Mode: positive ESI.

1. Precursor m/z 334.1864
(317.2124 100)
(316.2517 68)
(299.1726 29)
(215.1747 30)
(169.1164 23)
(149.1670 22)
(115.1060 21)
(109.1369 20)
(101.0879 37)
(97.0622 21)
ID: Ion formula C15H28NO7+; adduct and structure open. This scan alone may not settle the call. Eluted at 6.5 min.

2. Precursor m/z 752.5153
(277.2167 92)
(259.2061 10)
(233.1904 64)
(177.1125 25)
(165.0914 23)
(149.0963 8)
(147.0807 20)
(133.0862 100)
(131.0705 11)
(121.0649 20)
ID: Tentatively CC(C)(C)CC(C)(C)c1ccc(OCCOCCOCCOCCOCCOCCOCCOCCOCCOCCOCCOCCO)cc1 or a related isomer (C38H70O13, [M+NH4]+). Confidence 0.51. Eluted at 5.5 min.
Possible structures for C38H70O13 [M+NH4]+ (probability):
- 0.42 CC(C)(C)CC(C)(C)c1ccc(OCCOCCOCCOCCOCCOCCOCCOCCOCCOCCOCCOCCO)cc1
- 0.17 CCCCCCCCc1ccc(OCCOCCOCCOCCOCCOCCOCCOCCOCCOCCOCCOCCO)cc1
- 0.41 none of these

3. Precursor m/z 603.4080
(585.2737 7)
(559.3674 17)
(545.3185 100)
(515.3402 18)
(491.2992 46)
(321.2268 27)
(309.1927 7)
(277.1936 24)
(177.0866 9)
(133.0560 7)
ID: Best ion formula, uncertain: C32H59O10+. This scan alone may not settle the call. Some main peaks are unassigned, so the spectrum may be mixed. Eluted at 5.8 min.

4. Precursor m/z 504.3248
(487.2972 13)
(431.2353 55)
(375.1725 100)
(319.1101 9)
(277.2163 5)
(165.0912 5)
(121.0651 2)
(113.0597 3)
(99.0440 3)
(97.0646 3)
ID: Neutral losses: NH3 to 487.2972. Main product ions: 487.2972 C29H44O4P+, 431.2353 C25H36O4P+, 375.1725 C21H28O4P+, 319.1101 C17H20O4P+. Best ion formula, uncertain: C29H47NO4P+. Confidence 0.59. Eluted at 5.9 min.
Possible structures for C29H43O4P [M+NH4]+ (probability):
- 0.47 CC(C)(C)c1cc2c(c(C(C)(C)C)c1)OP(=O)(O)Oc1c(cc(C(C)(C)C)cc1C(C)(C)C)C2
- 0.53 none of these

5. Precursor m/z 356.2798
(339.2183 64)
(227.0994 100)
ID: Ion formula C20H38NO4+; adduct and structure open. This scan alone may not settle the call. Some main peaks are unassigned, so the spectrum may be mixed. Eluted at 6.4 min.

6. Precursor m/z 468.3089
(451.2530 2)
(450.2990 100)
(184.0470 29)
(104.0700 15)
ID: Neutral losses: H2O to 450.2990. Best ion formula, uncertain: C22H47NO7P+. This scan alone may not settle the call. Confidence 0.80. Eluted at 6.2 min.

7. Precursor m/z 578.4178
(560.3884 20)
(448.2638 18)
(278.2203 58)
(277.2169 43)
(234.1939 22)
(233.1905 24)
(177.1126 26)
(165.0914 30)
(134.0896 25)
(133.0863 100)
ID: Likely formula C30H54O9 ([M+NH4]+, ion C30H58NO9+). The selected precursor is its M+2 isotope peak. Confidence 0.80. Eluted at 5.9 min.

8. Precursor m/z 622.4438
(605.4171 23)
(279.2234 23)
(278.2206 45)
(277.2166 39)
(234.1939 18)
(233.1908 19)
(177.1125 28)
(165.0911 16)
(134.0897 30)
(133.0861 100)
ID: Neutral losses: NH3 to 605.4171. Tentatively CCCCCCCCc1ccc(OCCOCCOCCOCCOCCOCCOCCOCCOCCO)cc1 or a related isomer (C32H58O10, [M+NH4]+). Likely class: Benzene and substituted derivatives. The selected precursor is its M+2 isotope peak. Confidence 0.51. Eluted at 5.8 min.

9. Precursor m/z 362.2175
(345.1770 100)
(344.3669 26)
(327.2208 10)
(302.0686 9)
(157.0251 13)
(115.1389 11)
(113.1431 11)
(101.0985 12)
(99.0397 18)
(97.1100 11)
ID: Ion formula C17H32NO7+; adduct and structure open. This scan alone may not settle the call. Eluted at 5.2 min.

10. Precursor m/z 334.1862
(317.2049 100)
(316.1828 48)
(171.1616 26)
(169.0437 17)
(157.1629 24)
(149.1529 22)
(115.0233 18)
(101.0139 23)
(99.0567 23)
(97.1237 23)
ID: Ion formula C15H28NO7+; adduct and structure open. This scan alone may not settle the call. Some main peaks are unassigned, so the spectrum may be mixed. Eluted at 5.5 min.

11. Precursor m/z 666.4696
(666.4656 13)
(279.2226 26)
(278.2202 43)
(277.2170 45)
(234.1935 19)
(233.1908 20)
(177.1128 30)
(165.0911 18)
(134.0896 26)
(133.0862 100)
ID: Likely formula C34H62O11 ([M+NH4]+, ion C34H66NO11+). The selected precursor is its M+2 isotope peak. Confidence 0.76. Eluted at 5.8 min.

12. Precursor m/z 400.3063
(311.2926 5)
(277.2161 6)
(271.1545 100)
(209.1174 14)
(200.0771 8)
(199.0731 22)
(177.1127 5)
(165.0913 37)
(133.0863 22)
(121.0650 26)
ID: Peaks explained: 271.1545 C14H23O5+, 165.0913 C10H13O2+, 121.0650 C8H9O+. [M+NH4]+ of C22H38O5, probably Triton X-45(n=4), CC(C)(C)CC(C)(C)c1ccc(OCCOCCOCCOCCO)cc1. Confidence 0.72. Eluted at 6.3 min.
Possible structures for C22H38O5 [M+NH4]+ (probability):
- 0.72 Triton X-45(n=4), CC(C)(C)CC(C)(C)c1ccc(OCCOCCOCCOCCO)cc1
- 0.04 CCCCCC(C)(C)c1ccc(OCCOCCOCCOCCO)cc1
- 0.24 none of these

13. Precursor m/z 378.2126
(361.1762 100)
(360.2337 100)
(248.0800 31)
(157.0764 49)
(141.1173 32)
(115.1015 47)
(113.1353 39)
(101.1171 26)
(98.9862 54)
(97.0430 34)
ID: Best ion formula, uncertain: C17H32NO8+. This scan alone may not settle the call. Some main peaks are unassigned, so the spectrum may be mixed. Eluted at 5.1 min.

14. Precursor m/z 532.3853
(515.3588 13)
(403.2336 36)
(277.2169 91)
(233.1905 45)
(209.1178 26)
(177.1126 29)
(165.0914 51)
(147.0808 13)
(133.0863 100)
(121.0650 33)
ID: Neutral losses: NH3 to 515.3588. [M+NH4]+ of C28H50O8, probably CC(C)(C)CC(C)(C)c1ccc(OCCOCCOCCOCCOCCOCCOCCO)cc1. Likely class: Benzene and substituted derivatives. Confidence 0.73. Eluted at 5.9 min.
Possible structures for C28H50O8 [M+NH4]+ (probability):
- 0.73 CC(C)(C)CC(C)(C)c1ccc(OCCOCCOCCOCCOCCOCCOCCO)cc1
- 0.27 none of these

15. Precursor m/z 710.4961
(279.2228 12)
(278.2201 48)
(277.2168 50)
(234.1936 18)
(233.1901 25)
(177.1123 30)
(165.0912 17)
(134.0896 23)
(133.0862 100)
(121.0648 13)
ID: Best ion formula, uncertain: C36H70NO12+. The selected precursor is its M+2 isotope peak. Confidence 0.73. Eluted at 5.7 min.

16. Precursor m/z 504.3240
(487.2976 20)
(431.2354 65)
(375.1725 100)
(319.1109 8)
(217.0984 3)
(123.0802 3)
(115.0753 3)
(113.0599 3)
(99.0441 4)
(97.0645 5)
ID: Neutral losses: NH3 to 487.2976. Best ion formula, uncertain: C29H47NO4P+. Confidence 0.59. Eluted at 5.4 min.
Possible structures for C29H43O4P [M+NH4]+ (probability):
- 0.47 CC(C)(C)c1cc2c(c(C(C)(C)C)c1)OP(=O)(O)Oc1c(cc(C(C)(C)C)cc1C(C)(C)C)C2
- 0.53 none of these

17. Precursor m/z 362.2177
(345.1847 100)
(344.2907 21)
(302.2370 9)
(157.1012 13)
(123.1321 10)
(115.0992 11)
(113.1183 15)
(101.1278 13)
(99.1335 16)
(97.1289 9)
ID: Ion formula C17H32NO7+; adduct and structure open. This scan alone may not settle the call. Some main peaks are unassigned, so the spectrum may be mixed. Eluted at 5.7 min.

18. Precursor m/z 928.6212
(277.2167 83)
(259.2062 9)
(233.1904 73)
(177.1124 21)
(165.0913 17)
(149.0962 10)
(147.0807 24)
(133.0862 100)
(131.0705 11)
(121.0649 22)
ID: Tentatively CCCCCCCCc1ccc(OCCOCCOCCOCCOCCOCCOCCOCCOCCOCCOCCOCCOCCOCCOCCOCCO)cc1 or a related isomer (C46H86O17, [M+NH4]+). Confidence 0.50. Eluted at 5.4 min.
Possible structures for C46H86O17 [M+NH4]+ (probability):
- 0.27 CC(C)(C)CC(C)(C)c1ccc(OCCOCCOCCOCCOCCOCCOCCOCCOCCOCCOCCOCCOCCOCCOCCOCCO)cc1
- 0.13 CCCCCCCCc1ccc(OCCOCCOCCOCCOCCOCCOCCOCCOCCOCCOCCOCCOCCOCCOCCOCCO)cc1
- 0.60 none of these

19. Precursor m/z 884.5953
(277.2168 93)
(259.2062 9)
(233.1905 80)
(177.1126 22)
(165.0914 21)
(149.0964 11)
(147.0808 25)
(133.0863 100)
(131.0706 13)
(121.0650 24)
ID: Likely formula C44H82O16 ([M+NH4]+, ion C44H86NO16+). Confidence 0.72. Eluted at 5.3 min.
Possible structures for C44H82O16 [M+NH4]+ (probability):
- 0.42 CC(C)(C)CC(C)(C)c1ccc(OCCOCCOCCOCCOCCOCCOCCOCCOCCOCCOCCOCCOCCOCCOCCO)cc1
- 0.12 CCCCCCCCc1ccc(OCCOCCOCCOCCOCCOCCOCCOCCOCCOCCOCCOCCOCCOCCOCCO)cc1
- 0.46 none of these

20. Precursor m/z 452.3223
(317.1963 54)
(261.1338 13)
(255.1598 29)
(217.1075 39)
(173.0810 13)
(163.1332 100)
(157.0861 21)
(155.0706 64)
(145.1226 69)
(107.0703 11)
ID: [M+NH4]+ of C22H42O8, probably Bis[2-(2-butoxyethoxy)ethyl] hexandioate, CCCCOCCOCCOC(=O)CCCCC(=O)OCCOCCOCCCC. Confidence 0.72. Eluted at 5.0 min.
Possible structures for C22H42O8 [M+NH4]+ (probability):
- 0.72 Bis[2-(2-butoxyethoxy)ethyl] hexandioate, CCCCOCCOCCOC(=O)CCCCC(=O)OCCOCCOCCCC
- 0.07 bis[2-[2-(2-methylpropoxy)ethoxy]ethyl] hexanedioate, CC(C)COCCOCCOC(=O)CCCCC(=O)OCCOCCOCC(C)C
- 0.03 bis[2-(2-butoxyethoxy)ethyl] 3-methylpentanedioate, CCCCOCCOCCOC(=O)CC(C)CC(=O)OCCOCCOCCCC
- 0.18 none of these

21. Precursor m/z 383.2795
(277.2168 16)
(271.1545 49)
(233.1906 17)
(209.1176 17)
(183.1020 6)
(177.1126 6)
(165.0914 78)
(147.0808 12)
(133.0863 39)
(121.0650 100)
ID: [M+H]+ of C22H38O5, probably Triton X-45(n=4), CC(C)(C)CC(C)(C)c1ccc(OCCOCCOCCOCCO)cc1. Likely class: Benzene and substituted derivatives. Confidence 0.74. Eluted at 6.3 min.
Possible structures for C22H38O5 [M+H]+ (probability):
- 0.74 Triton X-45(n=4), CC(C)(C)CC(C)(C)c1ccc(OCCOCCOCCOCCO)cc1
- 0.26 none of these

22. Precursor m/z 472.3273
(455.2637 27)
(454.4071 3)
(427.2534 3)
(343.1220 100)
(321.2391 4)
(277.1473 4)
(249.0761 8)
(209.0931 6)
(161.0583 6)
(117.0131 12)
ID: Ion formula C25H46NO7+; adduct and structure open. This scan alone may not settle the call. Some main peaks are unassigned, so the spectrum may be mixed. Eluted at 6.5 min.

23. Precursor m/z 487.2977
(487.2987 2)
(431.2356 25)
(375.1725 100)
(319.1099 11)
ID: Neutral losses: C4H8 to 431.2356. Fragment formulas: 431.2356 C25H36O4P+, 375.1725 C21H28O4P+, 319.1099 C17H20O4P+. Tentatively CC(C)(C)c1cc2c(c(C(C)(C)C)c1)OP(=O)(O)Oc1c(cc(C(C)(C)C)cc1C(C)(C)C)C2 (C29H43O4P, [M+H]+). Likely class: Organic phosphoric acids and derivatives. Confidence 0.52. Eluted at 6.1 min.
Possible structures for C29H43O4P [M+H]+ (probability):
- 0.52 CC(C)(C)c1cc2c(c(C(C)(C)C)c1)OP(=O)(O)Oc1c(cc(C(C)(C)C)cc1C(C)(C)C)C2
- 0.04 CC(C)(C)c1ccc2c(C(C)(C)C)c1Cc1c(C(C)(C)C)ccc(c1C(C)(C)C)OP(=O)(O)O2
- 0.04 COP1(=O)Oc2c(cc(C(C)(C)C)cc2C(C)(C)C)-c2cc(C(C)(C)C)cc(C(C)(C)C)c2O1
- 0.04 CC(C)(C)c1cc2c(c(C(C)(C)C)c1)Cc1c(cc(C(C)(C)C)cc1C(C)(C)C)OP(=O)(O)O2
- 0.36 none of these

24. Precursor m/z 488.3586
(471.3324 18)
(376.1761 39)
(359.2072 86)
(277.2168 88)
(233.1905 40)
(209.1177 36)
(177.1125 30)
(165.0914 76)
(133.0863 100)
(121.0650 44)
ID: Neutral losses: NH3 to 471.3324. Fragment formulas: 359.2072 C18H31O7+, 165.0914 C10H13O2+. [M+NH4]+ of C26H46O7, probably CC(C)(C)CC(C)(C)c1ccc(OCCOCCOCCOCCOCCOCCO)cc1. Likely class: Benzene and substituted derivatives. Confidence 0.72. Eluted at 6.1 min.
Possible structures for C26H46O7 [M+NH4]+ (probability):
- 0.72 CC(C)(C)CC(C)(C)c1ccc(OCCOCCOCCOCCOCCOCCO)cc1
- 0.28 none of these

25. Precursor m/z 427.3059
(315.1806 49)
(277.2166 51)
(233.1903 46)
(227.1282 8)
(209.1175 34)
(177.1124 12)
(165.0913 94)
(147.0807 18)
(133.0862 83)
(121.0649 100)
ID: Tentatively CC(C)(C)CC(C)(C)c1ccc(OCCOCCOCCOCCOCCO)cc1 (C24H42O6, [M+H]+). Likely class: Benzene and substituted derivatives. Confidence 0.69. Eluted at 6.2 min.
Possible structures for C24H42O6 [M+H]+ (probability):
- 0.69 CC(C)(C)CC(C)(C)c1ccc(OCCOCCOCCOCCOCCO)cc1
- 0.04 CCCCCC(C)(C)c1ccc(OCCOCCOCCOCCOCCO)cc1
- 0.27 none of these

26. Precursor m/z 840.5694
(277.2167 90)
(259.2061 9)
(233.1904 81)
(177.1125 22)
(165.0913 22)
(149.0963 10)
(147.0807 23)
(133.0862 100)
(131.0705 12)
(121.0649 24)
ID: Main product ions: 277.2167 C18H29O2+, 233.1904 C16H25O+, 165.0913 C10H13O2+, 147.0807 C10H11O+, 133.0862 C6H13O3+, 121.0649 C8H9O+. Likely formula C42H78O15 ([M+NH4]+, ion C42H82NO15+). Confidence 0.90. Eluted at 5.4 min.
Possible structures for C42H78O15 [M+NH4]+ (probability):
- 0.45 Triton X-100.14, CC(C)(C)CC(C)(C)c1ccc(OCCOCCOCCOCCOCCOCCOCCOCCOCCOCCOCCOCCOCCOCCO)cc1
- 0.15 CCCCCCCCc1ccc(OCCOCCOCCOCCOCCOCCOCCOCCOCCOCCOCCOCCOCCOCCO)cc1
- 0.40 none of these

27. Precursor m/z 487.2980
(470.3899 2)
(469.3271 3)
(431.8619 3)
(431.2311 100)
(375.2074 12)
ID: Ion formula C29H44O4P+; adduct and structure open. This scan alone may not settle the call. Eluted at 5.2 min.

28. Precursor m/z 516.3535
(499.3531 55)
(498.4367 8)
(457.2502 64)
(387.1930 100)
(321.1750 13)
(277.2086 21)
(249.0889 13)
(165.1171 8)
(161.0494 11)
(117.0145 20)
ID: Ion formula C27H50NO8+; adduct and structure open. This scan alone may not settle the call. Some main peaks are unassigned, so the spectrum may be mixed. Eluted at 6.4 min.

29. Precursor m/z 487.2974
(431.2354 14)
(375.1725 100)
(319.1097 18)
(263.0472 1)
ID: Neutral losses: C4H8 to 431.2354. Tentatively CC(C)(C)c1cc2c(c(C(C)(C)C)c1)OP(=O)(O)Oc1c(cc(C(C)(C)C)cc1C(C)(C)C)C2 (C29H43O4P, [M+H]+). Likely class: Organic phosphoric acids and derivatives. Confidence 0.54. Eluted at 5.5 min.
Possible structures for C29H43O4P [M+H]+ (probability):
- 0.54 CC(C)(C)c1cc2c(c(C(C)(C)C)c1)OP(=O)(O)Oc1c(cc(C(C)(C)C)cc1C(C)(C)C)C2
- 0.04 CC(C)(C)c1ccc2c(C(C)(C)C)c1Cc1c(C(C)(C)C)ccc(c1C(C)(C)C)OP(=O)(O)O2
- 0.04 COP1(=O)Oc2c(cc(C(C)(C)C)cc2C(C)(C)C)-c2cc(C(C)(C)C)cc(C(C)(C)C)c2O1
- 0.04 CC(C)(C)c1cc2c(c(C(C)(C)C)c1)Cc1c(cc(C(C)(C)C)cc1C(C)(C)C)OP(=O)(O)O2
- 0.34 none of these

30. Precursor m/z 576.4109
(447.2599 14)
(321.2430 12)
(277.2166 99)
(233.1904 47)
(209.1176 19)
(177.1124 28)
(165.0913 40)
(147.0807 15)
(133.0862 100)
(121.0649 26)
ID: Tentatively Anapoe-X-114, CC(C)(C)CC(C)(C)c1ccc(OCCOCCOCCOCCOCCOCCOCCOCCO)cc1 (C30H54O9, [M+NH4]+). Likely class: Benzene and substituted derivatives. Confidence 0.61. Eluted at 6.0 min.
Possible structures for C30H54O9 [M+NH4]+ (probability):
- 0.61 Anapoe-X-114, CC(C)(C)CC(C)(C)c1ccc(OCCOCCOCCOCCOCCOCCOCCOCCO)cc1
- 0.39 none of these

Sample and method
Mass spectrometer: LTQ Velos ETD
Method: LC-MS/MS lipidomics positive mode
Run type: pooled QC
Data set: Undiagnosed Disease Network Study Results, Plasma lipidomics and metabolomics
